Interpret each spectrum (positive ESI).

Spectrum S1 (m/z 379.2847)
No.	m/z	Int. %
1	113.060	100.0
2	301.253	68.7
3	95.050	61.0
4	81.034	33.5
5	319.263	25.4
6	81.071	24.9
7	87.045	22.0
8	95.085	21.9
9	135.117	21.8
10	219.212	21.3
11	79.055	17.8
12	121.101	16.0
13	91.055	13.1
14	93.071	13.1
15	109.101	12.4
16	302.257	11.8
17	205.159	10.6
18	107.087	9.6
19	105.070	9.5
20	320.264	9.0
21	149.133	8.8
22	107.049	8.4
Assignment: Tentatively Persenone A, CCCCCC=CCC=CCCCCCC=CC(=O)CC(O)COC(C)=O or a related isomer (C23H38O4, [M+H]+). Estimated probability 0.52. RT 5.6 min.
Peak assignments: 319.263 = C21H35O2+ (loss of C2H4O2); 301.253 = C21H33O+ (loss of C2H6O3); 219.212 = C16H27+; 205.159 = C14H21O+; 149.133 = C11H17+; 135.117 = C10H15+; 121.101 = C9H13+; 113.060 = C6H9O2+; 109.101 = C8H13+; 107.049 = C7H7O+; 105.070 = C8H9+; 95.085 = C7H11+; 95.050 = C6H7O+; 93.071 = C7H9+; 91.055 = C7H7+; 87.045 = C4H7O2+; 81.071 = C6H9+; 81.034 = C5H5O+; 79.055 = C6H7+
Possible structures for C23H38O4 [M+H]+ (probability): Persenone A, CCCCCC=CCC=CCCCCCC=CC(=O)CC(O)COC(C)=O 52%; something else 48%

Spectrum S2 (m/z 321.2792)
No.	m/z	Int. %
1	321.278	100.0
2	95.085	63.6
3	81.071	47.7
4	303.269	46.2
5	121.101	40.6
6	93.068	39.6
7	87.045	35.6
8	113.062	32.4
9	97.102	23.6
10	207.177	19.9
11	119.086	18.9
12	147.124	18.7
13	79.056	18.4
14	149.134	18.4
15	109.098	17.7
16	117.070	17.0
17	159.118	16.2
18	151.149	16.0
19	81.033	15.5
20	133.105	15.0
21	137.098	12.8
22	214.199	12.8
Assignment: Ion formula C21H37O2+; adduct and structure open. RT 5.9 min.

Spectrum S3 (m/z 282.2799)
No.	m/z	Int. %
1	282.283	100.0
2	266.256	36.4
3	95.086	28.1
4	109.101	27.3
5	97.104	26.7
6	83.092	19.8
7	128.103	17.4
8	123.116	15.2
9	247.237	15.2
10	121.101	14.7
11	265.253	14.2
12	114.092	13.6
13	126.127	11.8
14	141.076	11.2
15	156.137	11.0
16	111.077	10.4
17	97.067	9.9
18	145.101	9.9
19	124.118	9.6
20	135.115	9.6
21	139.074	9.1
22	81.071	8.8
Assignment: Mass differences fit NH3 to 265.253. By mass alone: 109.101 C8H13+, 95.086 C7H11+. No confident formula. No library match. RT 5.9 min.

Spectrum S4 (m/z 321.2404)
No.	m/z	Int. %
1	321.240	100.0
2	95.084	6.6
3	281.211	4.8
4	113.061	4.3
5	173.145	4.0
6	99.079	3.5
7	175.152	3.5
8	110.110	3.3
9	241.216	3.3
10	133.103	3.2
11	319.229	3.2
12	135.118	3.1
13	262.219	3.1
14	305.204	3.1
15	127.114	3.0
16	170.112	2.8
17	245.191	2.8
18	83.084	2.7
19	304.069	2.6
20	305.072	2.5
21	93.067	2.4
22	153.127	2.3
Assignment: Ion formula C18H34NaO3+; adduct and structure open. This ion alone may not settle the call. RT 5.2 min.

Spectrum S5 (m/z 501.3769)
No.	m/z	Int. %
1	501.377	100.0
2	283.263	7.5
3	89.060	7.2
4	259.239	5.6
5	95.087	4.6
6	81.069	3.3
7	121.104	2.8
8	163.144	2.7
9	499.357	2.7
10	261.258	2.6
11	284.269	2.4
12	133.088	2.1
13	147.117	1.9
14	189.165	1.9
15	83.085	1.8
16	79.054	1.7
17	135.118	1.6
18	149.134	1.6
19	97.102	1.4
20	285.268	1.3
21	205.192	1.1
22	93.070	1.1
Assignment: Likely formula C26H54O7 ([M+Na]+, ion C26H54NaO7+). This ion alone may not settle the call. Estimated probability 0.76. RT 5.4 min.
Peak assignments: 501.377 = C26H54NaO7+ precursor; 283.263 = C18H35O2+; 261.258 = C19H33+; 189.165 = C14H21+; 149.134 = C11H17+; 147.117 = C11H15+; 135.118 = C10H15+; 97.102 = C7H13+; 95.087 = C7H11+; 93.070 = C7H9+; 83.085 = C6H11+; 81.069 = C6H9+; 79.054 = C6H7+

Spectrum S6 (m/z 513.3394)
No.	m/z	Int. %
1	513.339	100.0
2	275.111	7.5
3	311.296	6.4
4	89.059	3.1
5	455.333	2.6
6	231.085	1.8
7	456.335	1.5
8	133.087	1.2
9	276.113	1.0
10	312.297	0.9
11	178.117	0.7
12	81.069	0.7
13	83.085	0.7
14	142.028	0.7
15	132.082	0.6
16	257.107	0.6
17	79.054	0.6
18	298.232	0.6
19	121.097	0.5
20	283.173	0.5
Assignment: Ion formula probably C26H50NaO8+. A better scan would help confirm this. Estimated probability 0.70. RT 5.9 min.
Peak assignments: 513.339 = C26H50NaO8+ precursor; 311.296 = C20H39O2+; 275.111 = C10H20NaO7+; 231.085 = C8H16NaO6+; 133.087 = C6H13O3+; 89.059 = C4H9O2+; 83.085 = C6H11+; 81.069 = C6H9+; 79.054 = C6H7+
Possible structures for C26H50O8 [M+Na]+ (probability): CCCCCCCCCCCCCCCC(=O)OCCOCCOCCOCCOCC(=O)O 48%; something else 52%

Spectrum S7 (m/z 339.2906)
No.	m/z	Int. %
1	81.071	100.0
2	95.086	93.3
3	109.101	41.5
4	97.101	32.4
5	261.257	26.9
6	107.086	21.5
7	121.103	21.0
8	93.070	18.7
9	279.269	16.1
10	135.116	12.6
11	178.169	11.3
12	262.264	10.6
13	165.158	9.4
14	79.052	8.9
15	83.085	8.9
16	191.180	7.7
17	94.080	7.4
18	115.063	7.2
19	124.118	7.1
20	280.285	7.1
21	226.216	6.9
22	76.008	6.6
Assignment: Likely formula C21H40O4 ([M+H-H2O]+, ion C21H39O3+). Likely class: Glycerolipids. Estimated probability 0.80. RT 5.7 min.
Peak assignments: 279.269 = C19H35O+ (loss of C2H4O2); 191.180 = C14H23+; 109.101 = C8H13+; 107.086 = C8H11+; 97.101 = C7H13+; 95.086 = C7H11+; 93.070 = C7H9+; 83.085 = C6H11+; 81.071 = C6H9+

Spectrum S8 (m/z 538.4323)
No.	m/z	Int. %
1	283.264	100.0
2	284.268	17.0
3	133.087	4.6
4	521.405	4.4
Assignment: Likely CCCCCCCCCCCCCCCC(=O)OCCOCCOCCOCCOCCOCCO or a close isomer (C28H56O8, [M+NH4]+). Likely class: Fatty Acyls. Estimated probability 0.72. RT 5.8 min.
Peak assignments: 521.405 = C28H57O8+ (loss of NH3); 283.264 = C18H35O2+
Possible structures for C28H56O8 [M+NH4]+ (probability): CCCCCCCCCCCCCCCC(=O)OCCOCCOCCOCCOCCOCCO 72%; something else 28%

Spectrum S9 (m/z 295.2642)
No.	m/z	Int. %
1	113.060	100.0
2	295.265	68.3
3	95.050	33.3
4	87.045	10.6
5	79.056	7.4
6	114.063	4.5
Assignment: Likely formula C19H34O2 ([M+H]+, ion C19H35O2+). Estimated probability 0.71. RT 5.3 min.
Peak assignments: 295.265 = C19H35O2+ precursor; 113.060 = C6H9O2+; 95.050 = C6H7O+; 87.045 = C4H7O2+
Possible structures for C19H34O2 [M+H]+ (probability): tridecyl (2E,4E)-hexa-2,4-dienoate, CC=CC=CC(=O)OCCCCCCCCCCCCC 14%; something else 86%

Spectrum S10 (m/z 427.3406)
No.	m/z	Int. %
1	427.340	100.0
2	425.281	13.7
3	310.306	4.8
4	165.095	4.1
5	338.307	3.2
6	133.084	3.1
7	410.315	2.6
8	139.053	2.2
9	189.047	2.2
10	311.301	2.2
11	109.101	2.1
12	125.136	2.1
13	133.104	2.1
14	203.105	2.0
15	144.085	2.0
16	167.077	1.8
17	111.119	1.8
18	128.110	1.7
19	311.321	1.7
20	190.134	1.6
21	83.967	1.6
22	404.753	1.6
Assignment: Ion formula C23H48NaO5+; adduct and structure open. This ion alone may not settle the call. RT 6.1 min.

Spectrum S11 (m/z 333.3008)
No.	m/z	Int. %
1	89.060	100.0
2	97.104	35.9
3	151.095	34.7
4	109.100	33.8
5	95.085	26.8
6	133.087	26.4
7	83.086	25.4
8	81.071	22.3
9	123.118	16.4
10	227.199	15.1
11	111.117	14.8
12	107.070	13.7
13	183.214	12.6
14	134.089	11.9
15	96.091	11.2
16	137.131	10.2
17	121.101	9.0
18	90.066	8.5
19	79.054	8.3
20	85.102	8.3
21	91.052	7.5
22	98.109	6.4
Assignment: Ion formula probably C19H41O4+. Estimated probability 0.79. RT 5.4 min.
Peak assignments: 123.118 = C9H15+; 111.117 = C8H15+; 107.070 = C4H11O3+; 95.085 = C7H11+; 85.102 = C6H13+; 83.086 = C6H11+; 81.071 = C6H9+; 79.054 = C6H7+
Possible structures for C19H40O4 [M+H]+ (probability): 2-[2-(2-tridecoxyethoxy)ethoxy]ethanol, CCCCCCCCCCCCCOCCOCCOCCO 38%; something else 62%

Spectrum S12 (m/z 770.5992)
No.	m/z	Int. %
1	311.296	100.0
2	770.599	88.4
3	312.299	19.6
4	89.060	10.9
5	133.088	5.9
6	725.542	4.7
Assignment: Tentatively CCCCCCCCCCCCCCCCCC(=O)OCCOCCOCCOCCOCCOCCOCCOCCOCCOCCOCC or a related isomer (C40H80O12, [M+NH4]+). Estimated probability 0.58. RT 6.2 min.
Peak assignments: 770.599 = C40H84NO12+ precursor; 725.542 = C38H77O12+ (loss of C2H7N); 311.296 = C20H39O2+; 89.060 = C4H9O2+
Possible structures for C40H80O12 [M+NH4]+ (probability): CCCCCCCCCCCCCCCCCC(=O)OCCOCCOCCOCCOCCOCCOCCOCCOCCOCCOCC 58%; something else 42%

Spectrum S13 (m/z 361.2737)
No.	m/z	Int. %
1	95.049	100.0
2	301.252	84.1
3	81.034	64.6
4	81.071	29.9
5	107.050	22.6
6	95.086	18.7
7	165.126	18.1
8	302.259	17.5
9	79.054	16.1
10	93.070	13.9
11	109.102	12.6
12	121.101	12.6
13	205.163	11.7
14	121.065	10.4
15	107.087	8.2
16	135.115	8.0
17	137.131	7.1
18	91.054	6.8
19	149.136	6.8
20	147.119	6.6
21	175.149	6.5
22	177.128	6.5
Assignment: Ion formula probably C23H37O3+. Estimated probability 0.78. RT 5.6 min.
Peak assignments: 301.252 = C21H33O+ (loss of C2H4O2); 177.128 = C12H17O+; 175.149 = C13H19+; 121.101 = C9H13+; 121.065 = C8H9O+; 109.102 = C8H13+; 107.050 = C7H7O+; 95.086 = C7H11+; 95.049 = C6H7O+; 93.070 = C7H9+; 91.054 = C7H7+; 81.071 = C6H9+; 81.034 = C5H5O+; 79.054 = C6H7+

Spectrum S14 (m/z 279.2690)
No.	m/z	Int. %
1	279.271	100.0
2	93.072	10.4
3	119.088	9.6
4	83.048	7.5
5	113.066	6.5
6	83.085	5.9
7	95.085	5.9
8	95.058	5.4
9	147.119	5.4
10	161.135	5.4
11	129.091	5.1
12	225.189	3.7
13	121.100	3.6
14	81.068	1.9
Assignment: Ion formula probably C19H35O+. This ion alone may not settle the call. RT 6.3 min.

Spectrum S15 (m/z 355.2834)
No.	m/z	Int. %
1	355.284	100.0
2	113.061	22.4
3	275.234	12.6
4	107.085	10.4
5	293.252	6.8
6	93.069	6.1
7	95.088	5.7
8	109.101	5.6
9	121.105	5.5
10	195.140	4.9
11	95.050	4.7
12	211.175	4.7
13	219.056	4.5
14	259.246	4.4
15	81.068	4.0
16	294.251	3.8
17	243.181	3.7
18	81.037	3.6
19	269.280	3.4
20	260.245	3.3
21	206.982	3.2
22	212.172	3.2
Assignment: Ion formula probably C21H39O4+. A better scan would help confirm this. RT 5.4 min.

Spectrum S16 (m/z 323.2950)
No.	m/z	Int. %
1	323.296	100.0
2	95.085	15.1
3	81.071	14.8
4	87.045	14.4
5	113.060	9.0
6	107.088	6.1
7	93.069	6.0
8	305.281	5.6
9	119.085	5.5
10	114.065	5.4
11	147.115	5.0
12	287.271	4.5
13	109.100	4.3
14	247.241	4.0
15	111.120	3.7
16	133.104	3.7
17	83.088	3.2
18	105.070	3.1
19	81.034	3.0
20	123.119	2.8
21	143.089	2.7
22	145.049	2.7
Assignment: Ion formula C21H39O2+; adduct and structure open. A better scan would help confirm this. RT 5.8 min.

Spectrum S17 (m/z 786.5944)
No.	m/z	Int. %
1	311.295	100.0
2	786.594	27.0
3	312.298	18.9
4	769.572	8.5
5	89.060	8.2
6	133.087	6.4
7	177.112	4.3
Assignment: Tentatively CCCCCCCCCCCCCCCCCC(=O)OCCOCCOCCOCCOCCOCCOCCOCCOCCOCCOCCO or a related isomer (C40H80O13, [M+NH4]+). Likely class: Fatty Acyls. Estimated probability 0.55. RT 6.2 min.
Peak assignments: 786.594 = C40H84NO13+ precursor; 769.572 = C40H81O13+ (loss of NH3); 311.295 = C20H39O2+; 177.112 = C8H17O4+; 133.087 = C6H13O3+; 89.060 = C4H9O2+
Possible structures for C40H80O13 [M+NH4]+ (probability): CCCCCCCCCCCCCCCCCC(=O)OCCOCCOCCOCCOCCOCCOCCOCCOCCOCCOCCO 55%; something else 45%

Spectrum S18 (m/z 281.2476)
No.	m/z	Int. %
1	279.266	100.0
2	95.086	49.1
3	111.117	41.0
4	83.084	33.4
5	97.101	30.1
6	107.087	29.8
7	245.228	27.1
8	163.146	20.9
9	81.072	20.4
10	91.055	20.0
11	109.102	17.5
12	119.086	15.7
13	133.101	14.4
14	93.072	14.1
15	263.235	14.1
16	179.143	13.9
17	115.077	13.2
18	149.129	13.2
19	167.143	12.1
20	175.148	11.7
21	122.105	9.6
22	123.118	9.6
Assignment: Ion formula C18H33O2+; adduct and structure open. RT 6.2 min.

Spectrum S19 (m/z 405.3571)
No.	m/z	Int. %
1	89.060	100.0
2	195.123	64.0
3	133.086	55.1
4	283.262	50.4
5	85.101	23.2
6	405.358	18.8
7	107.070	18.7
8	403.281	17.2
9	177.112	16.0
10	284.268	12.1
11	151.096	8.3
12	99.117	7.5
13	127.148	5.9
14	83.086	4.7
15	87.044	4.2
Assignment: Tentatively 2-[2-[2-(2-pentadecoxyethoxy)ethoxy]ethoxy]ethanol, CCCCCCCCCCCCCCCOCCOCCOCCOCCO or a related isomer (C23H48O5, [M+H]+). Likely class: Organooxygen compounds. Estimated probability 0.66. RT 6.1 min.
Peak assignments: 405.358 = C23H49O5+ precursor; 195.123 = C8H19O5+; 127.148 = C9H19+; 107.070 = C4H11O3+; 99.117 = C7H15+; 87.044 = C4H7O2+; 85.101 = C6H13+; 83.086 = C6H11+
Possible structures for C23H48O5 [M+H]+ (probability): 2-[2-[2-(2-pentadecoxyethoxy)ethoxy]ethoxy]ethanol, CCCCCCCCCCCCCCCOCCOCCOCCOCCO 66%; something else 34%

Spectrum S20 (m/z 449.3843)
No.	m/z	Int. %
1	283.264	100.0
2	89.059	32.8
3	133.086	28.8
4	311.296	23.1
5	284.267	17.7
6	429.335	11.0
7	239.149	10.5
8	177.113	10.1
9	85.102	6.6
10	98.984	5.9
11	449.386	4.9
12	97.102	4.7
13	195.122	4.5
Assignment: Ion formula C25H53O6+; adduct and structure open. A better scan would help confirm this. Some main peaks are unassigned, so the spectrum may be mixed. RT 6.0 min.

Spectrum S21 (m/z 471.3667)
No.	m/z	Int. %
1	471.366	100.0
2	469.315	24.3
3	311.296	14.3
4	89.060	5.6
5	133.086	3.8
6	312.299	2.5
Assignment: Ion formula C25H52NaO6+; adduct and structure open. This ion alone may not settle the call. RT 6.0 min.

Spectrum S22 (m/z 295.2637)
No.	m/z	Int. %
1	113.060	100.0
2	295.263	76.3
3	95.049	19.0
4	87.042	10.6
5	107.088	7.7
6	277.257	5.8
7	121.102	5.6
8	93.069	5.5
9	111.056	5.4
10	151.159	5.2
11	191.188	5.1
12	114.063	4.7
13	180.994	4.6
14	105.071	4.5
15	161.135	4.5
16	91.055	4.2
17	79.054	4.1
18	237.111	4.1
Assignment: Ion formula C19H35O2+; adduct and structure open. A better scan would help confirm this. Estimated probability 0.98. RT 6.0 min.
Peak assignments: 295.263 = C19H35O2+ precursor; 121.102 = C9H13+; 113.060 = C6H9O2+; 95.049 = C6H7O+; 93.069 = C7H9+; 91.055 = C7H7+; 79.054 = C6H7+

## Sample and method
Organism or sample type: Homo sapiens
Mass spectrometer: maXis
Run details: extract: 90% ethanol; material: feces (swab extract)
Project: AMG 500 09202016
Tags: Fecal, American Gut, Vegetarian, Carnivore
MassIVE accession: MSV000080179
